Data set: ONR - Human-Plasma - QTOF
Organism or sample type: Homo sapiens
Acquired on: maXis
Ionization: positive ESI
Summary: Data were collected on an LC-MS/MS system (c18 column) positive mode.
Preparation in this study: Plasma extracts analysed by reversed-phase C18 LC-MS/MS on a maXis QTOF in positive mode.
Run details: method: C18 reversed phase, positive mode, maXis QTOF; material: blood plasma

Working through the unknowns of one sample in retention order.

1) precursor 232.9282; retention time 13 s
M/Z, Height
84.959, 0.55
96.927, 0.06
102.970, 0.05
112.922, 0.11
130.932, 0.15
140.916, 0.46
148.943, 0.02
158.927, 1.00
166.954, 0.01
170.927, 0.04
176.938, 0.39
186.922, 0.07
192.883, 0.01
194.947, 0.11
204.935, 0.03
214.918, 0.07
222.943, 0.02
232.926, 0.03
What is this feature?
Reads as inorganic or metal-containing ion.

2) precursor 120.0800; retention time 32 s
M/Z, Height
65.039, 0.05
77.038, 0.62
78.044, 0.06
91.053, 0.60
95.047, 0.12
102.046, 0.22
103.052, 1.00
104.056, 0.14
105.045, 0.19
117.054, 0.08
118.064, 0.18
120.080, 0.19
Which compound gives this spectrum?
Ion formula C8H10N+; adduct and structure open.

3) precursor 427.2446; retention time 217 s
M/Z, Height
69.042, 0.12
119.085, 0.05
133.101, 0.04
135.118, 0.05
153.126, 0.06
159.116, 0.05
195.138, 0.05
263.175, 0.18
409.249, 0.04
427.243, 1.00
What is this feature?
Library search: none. No formula scored well. Small ions: 159.116 C12H15+, 119.085 C9H11+.

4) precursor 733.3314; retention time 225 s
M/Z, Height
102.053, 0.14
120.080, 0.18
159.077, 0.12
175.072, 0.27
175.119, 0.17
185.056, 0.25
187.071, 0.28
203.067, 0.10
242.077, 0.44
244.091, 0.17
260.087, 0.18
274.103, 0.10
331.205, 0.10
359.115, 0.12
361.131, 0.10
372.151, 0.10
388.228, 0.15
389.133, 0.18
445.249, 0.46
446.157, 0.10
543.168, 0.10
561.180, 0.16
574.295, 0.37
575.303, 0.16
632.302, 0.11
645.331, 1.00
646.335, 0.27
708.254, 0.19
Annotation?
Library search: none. No formula scored well. Small ions: 120.080 C8H10N+, 102.053 C4H8NO2+. Commonly read as 120.080 (phenylalanine immonium), though other structures fit.

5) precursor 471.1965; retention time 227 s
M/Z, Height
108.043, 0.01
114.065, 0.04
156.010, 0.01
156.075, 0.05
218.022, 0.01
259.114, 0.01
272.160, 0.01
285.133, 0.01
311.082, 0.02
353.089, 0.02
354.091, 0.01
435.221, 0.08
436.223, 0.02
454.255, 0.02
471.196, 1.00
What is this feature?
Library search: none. No formula scored well. Small ions: 156.075 C6H10N3O2+, 114.065 C4H8N3O+.

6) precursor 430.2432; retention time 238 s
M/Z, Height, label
67.052, 0.01, 
81.068, 0.05, 
84.080, 0.04, 
99.043, 0.03, 
102.091, 0.06, C5H12NO+
110.098, 0.01, 
115.038, 0.12, C5H7O3+ (*C(=O)CCC(=O)OC)
116.043, 0.01, 
123.116, 0.14, C9H15+
124.124, 0.02, 
128.105, 0.01, 
159.064, 0.31, C7H11O4+ (*CCOC(=O)CCC(=O)OC)
160.067, 0.04, 
176.091, 0.03, 
216.122, 1.00, C10H18NO4+
217.125, 0.08, 
218.126, 0.01, 
242.138, 0.05, C12H20NO4+
243.141, 0.02, 
298.200, 0.02, 
430.243, 0.08, C21H36NO8+ (precursor)
What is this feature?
Likely COC(=O)CCC(=O)OCCN1C(C)(C)CC(OC(=O)CCC(=O)OC)CC1(C)C (C21H35NO8, [M+H]+). Likely class: Carboxylic acids and derivatives.
Possible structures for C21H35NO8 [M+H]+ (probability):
COC(=O)CCC(=O)OCCN1C(C)(C)CC(OC(=O)CCC(=O)OC)CC1(C)C 78%
not listed 22%

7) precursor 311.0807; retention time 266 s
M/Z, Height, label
92.049, 0.17, C6H6N+ (*c1ccc(N)cc1)
93.053, 0.02, 
108.044, 0.38, C6H6NO+
109.047, 0.02, 
110.059, 0.02, 
124.050, 0.01, 
125.058, 0.01, 
126.065, 0.01, 
127.049, 0.03, 
141.052, 0.04, 
154.061, 0.10, C6H8N3O2+ (*Nc1cc(OC)nc(OC)n1)
155.068, 0.07, 
156.011, 0.37, C6H6NO2S+ (*S(=O)(=O)c1ccc(N)cc1)
156.076, 1.00, C6H10N3O2+ (*Nc1cc(OC)nc(OC)n1)
157.013, 0.02, 
157.048, 0.01, 
157.078, 0.06, 
158.007, 0.02, 
173.058, 0.09, 
218.023, 0.10, C6H8N3O4S+ (*S(=O)(=O)Nc1cc(OC)nc(OC)n1)
230.080, 0.05, 
245.103, 0.11, C12H13N4O2+ (loss of H2O2S)
246.106, 0.01, 
311.081, 0.17, C12H15N4O4S+ (precursor)
Which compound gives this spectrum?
Likely Sulfadimethoxine, COc1cc(NS(=O)(=O)c2ccc(N)cc2)nc(OC)n1 (C12H14N4O4S, [M+H]+). Likely class: Benzene and substituted derivatives.
Possible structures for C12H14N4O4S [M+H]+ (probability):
Sulfadimethoxine, COc1cc(NS(=O)(=O)c2ccc(N)cc2)nc(OC)n1 79%
sulphamoprine, COc1cc(OC)nc(NS(=O)(=O)c2ccc(N)cc2)n1 9%
Sulfadoxine, COc1ncnc(NS(=O)(=O)c2ccc(N)cc2)c1OC 5%
not listed 7%

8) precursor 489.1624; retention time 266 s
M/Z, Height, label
198.128, 0.01, 
333.063, 0.01, 
355.049, 0.01, 
453.187, 0.12, C24H30NaO7+ (loss of HCl)
454.202, 0.01, 
455.186, 0.03, 
456.189, 0.01, 
487.258, 0.01, 
489.162, 1.00, C24H31ClNaO7+ (precursor)
Annotation?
Ion formula probably C24H31ClNaO7+. A better scan would help confirm this.

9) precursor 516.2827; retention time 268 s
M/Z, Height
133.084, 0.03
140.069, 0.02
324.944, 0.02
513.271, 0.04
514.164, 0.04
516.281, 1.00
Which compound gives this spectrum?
Ion formula probably C22H46NO10S+. A better scan would help confirm this.

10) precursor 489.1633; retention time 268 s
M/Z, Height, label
453.185, 0.09, C24H30NaO7+ (loss of HCl)
455.188, 0.03, 
489.163, 1.00, C24H31ClNaO7+ (precursor)
Annotation?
Ion formula probably C24H31ClNaO7+. A better scan would help confirm this.

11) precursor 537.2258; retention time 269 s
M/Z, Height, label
135.079, 0.59, C9H11O+
173.097, 0.58, 
177.034, 0.30, 
177.111, 0.15, C8H17O4+
207.089, 0.20, C11H13NO3+•
209.116, 1.00, C12H17O3+
218.045, 0.18, C8H12NO4S+
251.128, 0.16, C11H23O4S+
328.162, 0.13, 
535.289, 0.21, 
What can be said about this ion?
Ion C26H37N2O8S+, likely [M+H]+ of C26H36N2O8S; structure open.
Possible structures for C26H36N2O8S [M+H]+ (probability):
CC(C)(c1ccc(OCC(O)CO)cc1)c1ccc(OCC(O)CSCC(N)C(=O)NCC(=O)O)cc1 (in silico) 16%
not listed 84%

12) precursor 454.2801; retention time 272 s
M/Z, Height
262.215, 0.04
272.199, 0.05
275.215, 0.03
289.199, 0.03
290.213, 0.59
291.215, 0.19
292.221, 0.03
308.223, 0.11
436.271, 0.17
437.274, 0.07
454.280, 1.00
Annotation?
Ion formula C24H40NO7+; adduct and structure open. A better scan would help confirm this.

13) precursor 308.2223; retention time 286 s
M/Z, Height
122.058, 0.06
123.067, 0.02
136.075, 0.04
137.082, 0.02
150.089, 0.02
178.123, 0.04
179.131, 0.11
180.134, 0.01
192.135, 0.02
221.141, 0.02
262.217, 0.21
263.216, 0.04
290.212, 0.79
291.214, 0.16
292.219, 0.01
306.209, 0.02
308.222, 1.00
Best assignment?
Ion formula C18H30NO3+; adduct and structure open. A better scan would help confirm this.

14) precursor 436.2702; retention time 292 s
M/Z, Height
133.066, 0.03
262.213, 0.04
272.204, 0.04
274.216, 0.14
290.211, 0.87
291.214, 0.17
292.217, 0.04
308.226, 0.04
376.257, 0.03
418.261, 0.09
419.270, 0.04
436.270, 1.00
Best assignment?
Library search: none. Ranked ion formulas (unconfirmed): C24H38NO6+ (68% of fragment height); C21H42NO6S+ (72% of fragment height). Assuming C24H38NO6+: fragment formulas: 290.211 C18H28NO2+, 274.216 C18H28NO+. Neutral losses: C6H10O4 to 290.211, C6H10O5 to 274.216.

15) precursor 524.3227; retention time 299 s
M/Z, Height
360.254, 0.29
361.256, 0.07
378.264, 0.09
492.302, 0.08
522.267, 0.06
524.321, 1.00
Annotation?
Ion formula C28H46NO8+; adduct and structure open. A better scan would help confirm this.

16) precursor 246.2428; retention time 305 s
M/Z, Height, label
70.064, 0.03, 
71.069, 0.02, 
88.075, 0.11, 
102.091, 0.05, 
106.085, 0.12, 
184.203, 0.02, 
202.216, 0.03, C12H28NO+ (loss of C2H4O)
228.232, 0.17, 
229.236, 0.03, 
244.205, 0.02, 
246.242, 1.00, C14H32NO2+ (precursor)
Which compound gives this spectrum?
Ion formula C14H32NO2+; adduct and structure open. A better scan would help confirm this.

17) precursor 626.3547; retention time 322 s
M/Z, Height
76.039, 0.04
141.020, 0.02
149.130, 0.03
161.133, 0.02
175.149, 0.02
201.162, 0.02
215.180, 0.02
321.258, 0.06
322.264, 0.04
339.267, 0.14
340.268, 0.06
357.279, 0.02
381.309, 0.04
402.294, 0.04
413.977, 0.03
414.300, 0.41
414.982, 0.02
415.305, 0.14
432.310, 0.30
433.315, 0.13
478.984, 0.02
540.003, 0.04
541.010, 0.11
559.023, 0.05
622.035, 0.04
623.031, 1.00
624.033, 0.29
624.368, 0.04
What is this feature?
Ion C32H52NO11+, likely [M+H]+ of C32H51NO11; structure open. Much of the strong signal is not assigned to this ion.

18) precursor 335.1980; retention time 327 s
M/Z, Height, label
79.051, 0.04, 
103.053, 0.02, 
105.069, 1.00, C8H9+
106.073, 0.09, 
139.073, 0.02, 
151.070, 0.03, 
229.118, 0.05, C11H13N6+
231.135, 0.09, 
232.137, 0.02, 
243.136, 0.17, 
244.142, 0.02, 
246.155, 0.03, 
318.242, 0.02, 
335.198, 0.44, C19H23N6+ (precursor)
Identity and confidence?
Ion C19H23N6+, likely [M+H]+ of C19H22N6; structure open. A better scan would help confirm this.

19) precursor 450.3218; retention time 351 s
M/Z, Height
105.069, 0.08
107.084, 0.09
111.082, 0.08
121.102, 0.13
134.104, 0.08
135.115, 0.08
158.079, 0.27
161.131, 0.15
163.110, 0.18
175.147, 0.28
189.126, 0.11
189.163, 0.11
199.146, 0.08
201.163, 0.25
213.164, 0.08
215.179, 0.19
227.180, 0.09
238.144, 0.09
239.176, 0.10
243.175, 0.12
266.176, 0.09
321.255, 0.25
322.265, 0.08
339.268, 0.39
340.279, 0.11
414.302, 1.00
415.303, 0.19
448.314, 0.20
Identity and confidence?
Ion formula C26H44NO5+; adduct and structure open.
